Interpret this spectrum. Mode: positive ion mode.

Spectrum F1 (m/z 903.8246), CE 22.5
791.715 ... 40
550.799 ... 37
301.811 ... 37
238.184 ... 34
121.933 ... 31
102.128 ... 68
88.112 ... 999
Composition C57H108NO6+; not identified further. The selected precursor is its M+1 isotope peak. Elutes at 825 s.

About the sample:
Species: Homo sapiens
MS platform: Thermo Q Exactive Orbitrap
Study design: Monophasic lipid extraction was characterised in HepG2 cancer cells. Cells were treated with a desaturase inhibitor for 24 h and compared with untreated controls to see changes in lipid families.
Material: HepG2 cells
Strain: HepG2
Method: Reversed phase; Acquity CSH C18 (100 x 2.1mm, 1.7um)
Time: 24 h
Treatment: untreated control
Study: Monophasic lipidomics extraction in cancer cell line
